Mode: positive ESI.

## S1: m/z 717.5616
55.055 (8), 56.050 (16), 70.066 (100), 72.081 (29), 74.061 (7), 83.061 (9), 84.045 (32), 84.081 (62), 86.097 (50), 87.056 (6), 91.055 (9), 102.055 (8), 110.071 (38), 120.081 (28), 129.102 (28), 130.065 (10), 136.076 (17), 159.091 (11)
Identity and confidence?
Low-mass fragments fit 159.091 C10H11N2+, 130.065 C9H8N+, 120.081 C8H10N+, 110.071 C5H8N3+, 102.055 C4H8NO2+, 91.055 C7H7+, 87.056 C3H7N2O+, 86.097 C5H12N+, 84.081 C5H10N+, 84.045 C4H6NO+, 83.061 C4H7N2+, 74.061 C3H8NO+, 72.081 C4H10N+, 70.066 C4H8N+, 56.050 C3H6N+, 55.055 C4H7+. Candidate ion formulas, none certain: C39H77N2O9+ 0.46. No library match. RT 149 s.

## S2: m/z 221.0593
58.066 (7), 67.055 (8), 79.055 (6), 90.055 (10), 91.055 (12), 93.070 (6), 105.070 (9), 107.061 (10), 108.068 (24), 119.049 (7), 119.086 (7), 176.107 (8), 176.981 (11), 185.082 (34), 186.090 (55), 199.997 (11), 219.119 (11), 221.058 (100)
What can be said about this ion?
Low-mass fragments fit 107.061 C6H7N2+, 93.070 C7H9+, 91.055 C7H7+, 90.055 C3H8NO2+, 79.055 C6H7+, 67.055 C5H7+, 58.066 C3H8N+. Candidate ion formulas, none certain: C10H10ClN4+ 0.26. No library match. RT 144 s.

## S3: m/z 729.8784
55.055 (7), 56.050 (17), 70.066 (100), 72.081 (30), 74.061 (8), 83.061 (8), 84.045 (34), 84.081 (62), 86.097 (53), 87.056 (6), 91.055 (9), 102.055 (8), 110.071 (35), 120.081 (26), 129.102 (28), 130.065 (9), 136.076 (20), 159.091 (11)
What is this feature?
Low-mass fragments fit 159.091 C10H11N2+, 130.065 C9H8N+, 120.081 C8H10N+, 110.071 C5H8N3+, 102.055 C4H8NO2+, 91.055 C7H7+, 87.056 C3H7N2O+, 86.097 C5H12N+, 84.081 C5H10N+, 84.045 C4H6NO+, 83.061 C4H7N2+, 74.061 C3H8NO+, 72.081 C4H10N+, 70.066 C4H8N+, 56.050 C3H6N+, 55.055 C4H7+. No formula scored well. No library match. RT 149 s.

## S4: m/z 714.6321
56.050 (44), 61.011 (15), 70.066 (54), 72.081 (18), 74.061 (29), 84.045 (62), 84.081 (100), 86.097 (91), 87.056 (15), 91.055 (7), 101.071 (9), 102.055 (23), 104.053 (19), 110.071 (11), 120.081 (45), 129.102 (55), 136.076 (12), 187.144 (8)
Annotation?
Low-mass fragments fit 120.081 C8H10N+, 110.071 C5H8N3+, 102.055 C4H8NO2+, 101.071 C4H9N2O+, 91.055 C7H7+, 87.056 C3H7N2O+, 86.097 C5H12N+, 84.081 C5H10N+, 84.045 C4H6NO+, 74.061 C3H8NO+, 72.081 C4H10N+, 70.066 C4H8N+, 56.050 C3H6N+. No formula scored well. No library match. RT 144 s.

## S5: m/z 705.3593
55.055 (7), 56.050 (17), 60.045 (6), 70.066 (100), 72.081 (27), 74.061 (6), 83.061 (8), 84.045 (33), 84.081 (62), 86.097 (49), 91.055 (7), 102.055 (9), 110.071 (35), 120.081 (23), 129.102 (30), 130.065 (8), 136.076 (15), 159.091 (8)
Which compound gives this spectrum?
Low-mass fragments fit 159.091 C10H11N2+, 130.065 C9H8N+, 120.081 C8H10N+, 110.071 C5H8N3+, 102.055 C4H8NO2+, 91.055 C7H7+, 86.097 C5H12N+, 84.081 C5H10N+, 84.045 C4H6NO+, 83.061 C4H7N2+, 74.061 C3H8NO+, 72.081 C4H10N+, 70.066 C4H8N+, 60.045 C2H6NO+, 56.050 C3H6N+, 55.055 C4H7+. Candidate ion formulas, none certain: C36H53N2O12+ 0.13. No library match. RT 149 s.

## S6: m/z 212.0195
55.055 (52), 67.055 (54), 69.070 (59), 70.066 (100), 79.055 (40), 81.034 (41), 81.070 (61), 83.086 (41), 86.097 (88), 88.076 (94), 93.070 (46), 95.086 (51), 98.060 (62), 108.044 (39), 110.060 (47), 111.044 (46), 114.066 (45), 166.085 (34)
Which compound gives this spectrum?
Low-mass fragments fit 81.034 C5H5O+. No formula scored well. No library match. RT 145 s.

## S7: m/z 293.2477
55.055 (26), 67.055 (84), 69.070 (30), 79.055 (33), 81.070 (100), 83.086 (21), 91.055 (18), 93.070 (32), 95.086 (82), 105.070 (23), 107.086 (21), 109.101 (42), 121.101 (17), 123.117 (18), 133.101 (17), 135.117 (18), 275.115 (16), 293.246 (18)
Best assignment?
A weak lead: FA 18:3 methyl ester, C19H32O2, [M+H]+. RT 147 s.
Peak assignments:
293.246: C19H33O2+ (precursor)
135.117: C10H15+ (C9H18O2 lost)
133.101: C10H13+ (C9H20O2 lost)
123.117: C9H15+ (C10H18O2 lost)
121.101: C9H13+ (C10H20O2 lost)
109.101: C8H13+ (C11H20O2 lost)
107.086: C8H11+ (C11H22O2 lost)
105.070: C8H9+ (C11H24O2 lost)
95.086: C7H11+ (C12H22O2 lost)
93.070: C7H9+
91.055: C7H7+
83.086: C6H11+
81.070: C6H9+
79.055: C6H7+
69.070: C5H9+
67.055: C5H7+
55.055: C4H7+

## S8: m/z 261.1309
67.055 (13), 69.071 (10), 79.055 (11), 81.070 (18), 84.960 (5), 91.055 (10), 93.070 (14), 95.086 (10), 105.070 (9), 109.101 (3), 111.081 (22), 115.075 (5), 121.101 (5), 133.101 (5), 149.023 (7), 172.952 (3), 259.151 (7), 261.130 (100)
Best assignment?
Ion C10H22NaO6+, likely [M+Na]+ of C10H22O6; structure open. This ion alone may not settle the call. RT 136 s.
Peak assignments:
261.130: C10H22NaO6+ (precursor)
133.101: C10H13+ (H9NaO6 lost)
121.101: C9H13+ (CH9NaO6 lost)
115.075: C6H11O2+ (C4H11NaO4 lost)
111.081: C7H11O+ (C3H11NaO5 lost)
109.101: C8H13+ (C2H9NaO6 lost)
105.070: C8H9+ (C2H13NaO6 lost)
95.086: C7H11+ (C3H11NaO6 lost)
93.070: C7H9+ (C3H13NaO6 lost)
91.055: C7H7+ (C3H15NaO6 lost)
81.070: C6H9+ (C4H13NaO6 lost)
79.055: C6H7+ (C4H15NaO6 lost)
69.071: C5H9+ (C5H13NaO6 lost)
67.055: C5H7+ (C5H15NaO6 lost)

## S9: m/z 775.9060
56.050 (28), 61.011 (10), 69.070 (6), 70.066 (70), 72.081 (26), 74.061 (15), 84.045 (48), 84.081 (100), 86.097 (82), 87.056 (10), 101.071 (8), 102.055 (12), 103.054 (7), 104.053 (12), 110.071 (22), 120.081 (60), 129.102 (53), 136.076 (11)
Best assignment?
Low-mass fragments fit 120.081 C8H10N+, 110.071 C5H8N3+, 103.054 C8H7+, 102.055 C4H8NO2+, 101.071 C4H9N2O+, 87.056 C3H7N2O+, 86.097 C5H12N+, 84.081 C5H10N+, 84.045 C4H6NO+, 74.061 C3H8NO+, 72.081 C4H10N+, 70.066 C4H8N+, 69.070 C5H9+, 56.050 C3H6N+. No formula scored well. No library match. RT 144 s.

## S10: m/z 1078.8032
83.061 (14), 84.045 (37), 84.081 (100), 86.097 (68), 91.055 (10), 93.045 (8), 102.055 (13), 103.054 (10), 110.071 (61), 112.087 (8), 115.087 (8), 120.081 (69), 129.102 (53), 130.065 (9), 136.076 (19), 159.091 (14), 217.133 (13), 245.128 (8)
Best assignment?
Low-mass fragments fit 159.091 C10H11N2+, 130.065 C9H8N+, 120.081 C8H10N+, 115.087 C5H11N2O+, 112.087 C5H10N3+, 110.071 C5H8N3+, 103.054 C8H7+, 102.055 C4H8NO2+, 93.045 C5H5N2+, 91.055 C7H7+, 86.097 C5H12N+, 84.081 C5H10N+, 84.045 C4H6NO+, 83.061 C4H7N2+. No formula scored well. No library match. RT 147 s.

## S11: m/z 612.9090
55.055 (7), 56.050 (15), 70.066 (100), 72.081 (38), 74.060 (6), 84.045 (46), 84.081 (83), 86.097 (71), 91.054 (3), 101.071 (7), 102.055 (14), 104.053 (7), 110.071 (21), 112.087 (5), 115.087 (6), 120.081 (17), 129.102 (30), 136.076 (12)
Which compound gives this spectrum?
Low-mass fragments fit 136.076 C8H10NO+, 120.081 C8H10N+, 115.087 C5H11N2O+, 112.087 C5H10N3+, 110.071 C5H8N3+, 102.055 C4H8NO2+, 101.071 C4H9N2O+, 86.097 C5H12N+, 84.081 C5H10N+, 84.045 C4H6NO+, 74.060 C3H8NO+, 72.081 C4H10N+, 70.066 C4H8N+, 56.050 C3H6N+, 55.055 C4H7+. No formula scored well. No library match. RT 142 s.

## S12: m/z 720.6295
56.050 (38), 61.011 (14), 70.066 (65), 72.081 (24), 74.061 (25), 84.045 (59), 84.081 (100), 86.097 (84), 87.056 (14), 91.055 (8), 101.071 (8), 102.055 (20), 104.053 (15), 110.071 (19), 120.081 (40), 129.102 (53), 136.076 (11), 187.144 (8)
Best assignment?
Low-mass fragments fit 120.081 C8H10N+, 110.071 C5H8N3+, 102.055 C4H8NO2+, 101.071 C4H9N2O+, 91.055 C7H7+, 87.056 C3H7N2O+, 86.097 C5H12N+, 84.081 C5H10N+, 84.045 C4H6NO+, 74.061 C3H8NO+, 72.081 C4H10N+, 70.066 C4H8N+, 56.050 C3H6N+. No formula scored well. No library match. RT 144 s.

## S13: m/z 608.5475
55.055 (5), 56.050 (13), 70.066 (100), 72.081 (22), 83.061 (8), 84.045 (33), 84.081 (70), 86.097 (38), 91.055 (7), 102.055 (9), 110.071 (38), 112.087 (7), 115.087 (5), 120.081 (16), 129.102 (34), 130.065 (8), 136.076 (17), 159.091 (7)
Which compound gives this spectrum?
Low-mass fragments fit 159.091 C10H11N2+, 130.065 C9H8N+, 120.081 C8H10N+, 115.087 C5H11N2O+, 112.087 C5H10N3+, 110.071 C5H8N3+, 102.055 C4H8NO2+, 91.055 C7H7+, 86.097 C5H12N+, 84.081 C5H10N+, 84.045 C4H6NO+, 83.061 C4H7N2+, 72.081 C4H10N+, 70.066 C4H8N+, 56.050 C3H6N+, 55.055 C4H7+. Candidate ion formulas, none certain: C35H70N5O3+ 0.15. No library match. RT 148 s.

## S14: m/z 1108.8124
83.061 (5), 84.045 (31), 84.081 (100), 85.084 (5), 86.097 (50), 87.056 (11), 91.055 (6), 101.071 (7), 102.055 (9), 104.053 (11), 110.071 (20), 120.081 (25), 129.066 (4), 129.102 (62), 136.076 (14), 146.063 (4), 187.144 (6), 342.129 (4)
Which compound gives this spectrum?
Low-mass fragments fit 120.081 C8H10N+, 110.071 C5H8N3+, 102.055 C4H8NO2+, 101.071 C4H9N2O+, 91.055 C7H7+, 87.056 C3H7N2O+, 86.097 C5H12N+, 84.081 C5H10N+, 84.045 C4H6NO+. No formula scored well. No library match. RT 145 s.

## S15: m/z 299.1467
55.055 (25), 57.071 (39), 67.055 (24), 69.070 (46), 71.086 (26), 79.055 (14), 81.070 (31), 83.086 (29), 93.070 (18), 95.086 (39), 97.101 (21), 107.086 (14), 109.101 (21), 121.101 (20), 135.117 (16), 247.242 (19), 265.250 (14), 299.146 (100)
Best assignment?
Ion C13H24NaO6+, likely [M+Na]+ of C13H24O6; structure open. This ion alone may not settle the call. RT 136 s.
Peak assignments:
299.146: C13H24NaO6+ (precursor)
135.117: C10H15+ (C3H9NaO6 lost)
121.101: C9H13+ (C4H11NaO6 lost)
109.101: C8H13+ (C5H11NaO6 lost)
107.086: C8H11+ (C5H13NaO6 lost)
97.101: C7H13+
95.086: C7H11+
93.070: C7H9+
83.086: C6H11+
81.070: C6H9+
79.055: C6H7+
71.086: C5H11+
69.070: C5H9+
67.055: C5H7+
57.071: C4H9+
55.055: C4H7+

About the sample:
Mass spectrometer: Q Exactive Plus
This injection: method: C8 column, positive mode, Q Exactive Plus; run type: blank
Project: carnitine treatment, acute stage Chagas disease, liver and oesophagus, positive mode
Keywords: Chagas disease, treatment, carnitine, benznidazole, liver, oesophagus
